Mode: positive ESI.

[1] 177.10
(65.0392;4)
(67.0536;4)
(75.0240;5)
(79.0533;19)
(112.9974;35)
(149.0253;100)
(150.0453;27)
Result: Likely inorganic or metal-containing ion. This scan alone may not settle the call. Confidence 0.78. Eluted at 623 s.

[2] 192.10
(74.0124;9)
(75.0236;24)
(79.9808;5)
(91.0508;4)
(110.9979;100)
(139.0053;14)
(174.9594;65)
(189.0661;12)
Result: Likely inorganic or metal-containing ion. This scan alone may not settle the call. Confidence 0.78. Eluted at 625 s.

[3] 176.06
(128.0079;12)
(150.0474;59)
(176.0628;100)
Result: Likely inorganic or metal-containing ion. This scan alone may not settle the call. Confidence 0.78. Eluted at 625 s.

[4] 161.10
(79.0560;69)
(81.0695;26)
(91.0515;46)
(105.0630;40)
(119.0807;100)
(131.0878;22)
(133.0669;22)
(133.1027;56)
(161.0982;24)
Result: Likely inorganic or metal-containing ion. This scan alone may not settle the call. Confidence 0.78. Eluted at 626 s.

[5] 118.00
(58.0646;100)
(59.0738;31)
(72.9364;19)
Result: Likely inorganic or metal-containing ion. This scan alone may not settle the call. Confidence 0.78. Eluted at 626 s.

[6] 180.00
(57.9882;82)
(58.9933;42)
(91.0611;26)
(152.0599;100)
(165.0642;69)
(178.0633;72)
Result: Likely inorganic or metal-containing ion. This scan alone may not settle the call. Confidence 0.78. Eluted at 624 s.

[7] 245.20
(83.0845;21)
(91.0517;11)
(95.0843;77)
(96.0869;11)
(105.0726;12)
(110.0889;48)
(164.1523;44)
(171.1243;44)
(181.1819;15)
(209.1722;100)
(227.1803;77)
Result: Likely inorganic or metal-containing ion. This scan alone may not settle the call. Confidence 0.78. Eluted at 624 s.

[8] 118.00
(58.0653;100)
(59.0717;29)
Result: Likely inorganic or metal-containing ion. This scan alone may not settle the call. Confidence 0.78. Eluted at 623 s.

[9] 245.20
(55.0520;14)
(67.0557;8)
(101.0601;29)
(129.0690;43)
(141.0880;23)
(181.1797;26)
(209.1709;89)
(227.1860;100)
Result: Likely inorganic or metal-containing ion. This scan alone may not settle the call. Confidence 0.78. Eluted at 626 s.

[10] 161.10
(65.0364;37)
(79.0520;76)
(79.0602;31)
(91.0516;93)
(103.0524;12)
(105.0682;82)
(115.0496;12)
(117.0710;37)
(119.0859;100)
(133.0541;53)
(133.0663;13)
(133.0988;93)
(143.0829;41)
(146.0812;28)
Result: Likely inorganic or metal-containing ion. This scan alone may not settle the call. Confidence 0.78. Eluted at 623 s.

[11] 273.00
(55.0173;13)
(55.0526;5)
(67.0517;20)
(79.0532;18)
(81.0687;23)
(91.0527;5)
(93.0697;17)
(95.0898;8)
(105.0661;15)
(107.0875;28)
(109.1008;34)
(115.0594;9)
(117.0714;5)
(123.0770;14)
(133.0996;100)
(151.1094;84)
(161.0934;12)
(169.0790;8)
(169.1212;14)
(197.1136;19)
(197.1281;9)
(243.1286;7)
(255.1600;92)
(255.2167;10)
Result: Likely inorganic or metal-containing ion. This scan alone may not settle the call. Confidence 0.78. Eluted at 624 s.

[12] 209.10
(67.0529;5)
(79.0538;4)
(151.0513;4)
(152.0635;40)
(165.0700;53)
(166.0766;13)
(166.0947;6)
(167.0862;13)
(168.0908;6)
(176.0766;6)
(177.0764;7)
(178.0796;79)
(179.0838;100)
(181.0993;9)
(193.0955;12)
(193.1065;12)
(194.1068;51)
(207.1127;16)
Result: Likely inorganic or metal-containing ion. This scan alone may not settle the call. Confidence 0.78. Eluted at 626 s.

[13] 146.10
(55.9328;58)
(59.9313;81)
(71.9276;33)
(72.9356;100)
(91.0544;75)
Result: Likely inorganic or metal-containing ion. This scan alone may not settle the call. Confidence 0.78. Eluted at 623 s.

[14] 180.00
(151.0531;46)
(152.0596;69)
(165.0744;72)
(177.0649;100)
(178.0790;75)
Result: Likely inorganic or metal-containing ion. This scan alone may not settle the call. Confidence 0.78. Eluted at 626 s.

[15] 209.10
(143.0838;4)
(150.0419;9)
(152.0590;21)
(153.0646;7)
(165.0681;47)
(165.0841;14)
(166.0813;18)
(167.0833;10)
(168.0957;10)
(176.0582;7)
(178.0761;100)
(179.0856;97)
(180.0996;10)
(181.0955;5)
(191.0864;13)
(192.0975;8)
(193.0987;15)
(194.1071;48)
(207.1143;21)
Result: Likely inorganic or metal-containing ion. This scan alone may not settle the call. Confidence 0.78. Eluted at 624 s.

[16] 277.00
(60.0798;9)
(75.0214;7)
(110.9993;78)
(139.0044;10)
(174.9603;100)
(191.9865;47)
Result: Likely inorganic or metal-containing ion. This scan alone may not settle the call. Confidence 0.78. Eluted at 626 s.

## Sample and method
Source: Mus musculus
Instrument: ABI Sciex 5600 TripleTOF
Genotype: wild type
Treatment: none (chow diet)
Material: serum
Sample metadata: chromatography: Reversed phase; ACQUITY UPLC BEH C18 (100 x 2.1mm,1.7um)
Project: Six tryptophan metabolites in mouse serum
